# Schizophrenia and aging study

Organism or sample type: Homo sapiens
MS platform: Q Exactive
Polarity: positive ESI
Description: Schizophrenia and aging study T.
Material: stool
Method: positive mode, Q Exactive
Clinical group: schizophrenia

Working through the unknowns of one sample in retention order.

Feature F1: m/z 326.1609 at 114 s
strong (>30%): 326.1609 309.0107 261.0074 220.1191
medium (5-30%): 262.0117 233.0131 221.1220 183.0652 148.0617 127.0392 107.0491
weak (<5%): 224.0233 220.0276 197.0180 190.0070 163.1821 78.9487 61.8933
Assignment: Small ions: 148.0617 C6H6N5+, 127.0392 C6H7O3+, 107.0491 C7H7O+. Formula: undetermined. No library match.

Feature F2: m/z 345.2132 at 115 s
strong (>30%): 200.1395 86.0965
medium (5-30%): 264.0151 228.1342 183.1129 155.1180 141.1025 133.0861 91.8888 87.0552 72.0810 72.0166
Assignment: Tentatively Asn-Ile-Val, CCC(C)C(NC(=O)C(N)CC(N)=O)C(=O)NC(C(=O)O)C(C)C or a related isomer (C15H28N4O5, [M+H]+).
Annotated peaks: m/z 228.1342 C10H18N3O3+; m/z 200.1395 C9H18N3O2+; m/z 183.1129 C9H15N2O2+; m/z 155.1180 C8H15N2O+; m/z 141.1025 C7H13N2O+; m/z 133.0861 C6H13O3+; m/z 87.0552 C3H7N2O+; m/z 86.0965 C5H12N+; m/z 72.0810 C4H10N+
Possible structures for C15H28N4O5 [M+H]+ (probability): Asn-Ile-Val, CCC(C)C(NC(=O)C(N)CC(N)=O)C(=O)NC(C(=O)O)C(C)C: 29%; Asn-Leu-Val, CC(C)CC(NC(=O)C(N)CC(N)=O)C(=O)NC(C(=O)O)C(C)C: 7%; something else: 64%

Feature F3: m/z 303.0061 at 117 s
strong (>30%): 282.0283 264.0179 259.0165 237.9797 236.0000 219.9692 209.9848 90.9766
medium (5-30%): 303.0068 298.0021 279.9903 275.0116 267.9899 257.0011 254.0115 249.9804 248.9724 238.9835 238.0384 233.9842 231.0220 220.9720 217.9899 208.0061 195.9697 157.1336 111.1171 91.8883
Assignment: Neutral losses: CO to 275.0116, CO2 to 259.0165. Formula: undetermined. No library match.

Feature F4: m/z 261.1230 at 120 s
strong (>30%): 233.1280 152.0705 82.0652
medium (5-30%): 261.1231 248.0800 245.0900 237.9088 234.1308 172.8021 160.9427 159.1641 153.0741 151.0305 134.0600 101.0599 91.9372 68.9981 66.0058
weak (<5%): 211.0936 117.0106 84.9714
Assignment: Neutral losses: CO to 233.1280. Candidate ion formulas, none certain: C14H17N2O3+, score 0.56. Assuming C14H17N2O3+: main product ions: 233.1280 C13H17N2O2+, 152.0705 C8H10NO2+, 134.0600 C8H8NO+, 101.0599 C5H9O2+, 82.0652 C5H8N+, 68.9981 C3HO2+. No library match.

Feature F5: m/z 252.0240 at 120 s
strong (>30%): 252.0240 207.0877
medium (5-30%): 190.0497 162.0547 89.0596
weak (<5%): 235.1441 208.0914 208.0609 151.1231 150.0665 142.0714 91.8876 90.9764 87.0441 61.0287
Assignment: Formula: undetermined. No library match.

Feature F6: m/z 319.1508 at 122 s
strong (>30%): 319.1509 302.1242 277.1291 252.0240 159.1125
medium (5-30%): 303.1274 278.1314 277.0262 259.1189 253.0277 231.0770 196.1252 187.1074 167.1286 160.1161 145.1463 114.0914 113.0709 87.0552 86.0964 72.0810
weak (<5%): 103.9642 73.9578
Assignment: Best ion formula, uncertain: C14H19N6O3+. A better scan would help confirm this.
Annotated peaks: m/z 319.1509 C14H19N6O3+ precursor; m/z 302.1242 C14H16N5O3+; m/z 277.1291 C13H17N4O3+; m/z 259.1189 C13H15N4O2+; m/z 231.0770 C12H11N2O3+; m/z 187.1074 C8H15N2O3+; m/z 167.1286 C8H15N4+; m/z 159.1125 C7H15N2O2+; m/z 114.0914 C6H12NO+; m/z 113.0709 C5H9N2O+; m/z 87.0552 C3H7N2O+; m/z 86.0964 C5H12N+; m/z 72.0810 C4H10N+

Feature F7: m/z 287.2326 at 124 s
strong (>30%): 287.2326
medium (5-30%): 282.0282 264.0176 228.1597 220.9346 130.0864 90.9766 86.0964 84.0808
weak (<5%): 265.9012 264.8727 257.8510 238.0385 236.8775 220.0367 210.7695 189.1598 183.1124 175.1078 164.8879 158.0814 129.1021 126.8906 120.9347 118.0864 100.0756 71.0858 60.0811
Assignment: Best ion formula, uncertain: C15H31N2O3+.
Annotated peaks: m/z 287.2326 C15H31N2O3+ precursor; m/z 228.1597 C12H22NO3+; m/z 189.1598 C9H21N2O2+; m/z 175.1078 C7H15N2O3+; m/z 158.0814 C7H12NO3+; m/z 130.0864 C6H12NO2+; m/z 129.1021 C6H13N2O+; m/z 118.0864 C5H12NO2+; m/z 100.0756 C5H10NO+; m/z 86.0964 C5H12N+; m/z 84.0808 C5H10N+; m/z 71.0858 C5H11+; m/z 60.0811 C3H10N+

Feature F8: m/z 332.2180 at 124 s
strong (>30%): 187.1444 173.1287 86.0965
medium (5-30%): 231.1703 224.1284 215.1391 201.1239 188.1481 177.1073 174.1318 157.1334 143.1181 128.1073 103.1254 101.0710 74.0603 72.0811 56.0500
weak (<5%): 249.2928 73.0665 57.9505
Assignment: Likely formula C15H29N3O5 ([M+H]+, ion C15H30N3O5+).
Annotated peaks: m/z 231.1703 C11H23N2O3+; m/z 224.1284 C12H18NO3+; m/z 215.1391 C10H19N2O3+; m/z 201.1239 C9H17N2O3+; m/z 187.1444 C9H19N2O2+; m/z 173.1287 C8H17N2O2+; m/z 157.1334 C8H17N2O+; m/z 143.1181 C7H15N2O+; m/z 128.1073 C7H14NO+; m/z 101.0710 C4H9N2O+; m/z 86.0965 C5H12N+; m/z 74.0603 C3H8NO+; m/z 72.0811 C4H10N+; m/z 56.0500 C3H6N+
Possible structures for C15H29N3O5 [M+H]+ (probability): Thr-Val-Leu, CC(C)CC(NC(=O)C(NC(=O)C(N)C(C)O)C(C)C)C(=O)O: 20%; Thr-Val-Ile, CCC(C)C(NC(=O)C(NC(=O)C(N)C(C)O)C(C)C)C(=O)O: 14%; something else: 66%
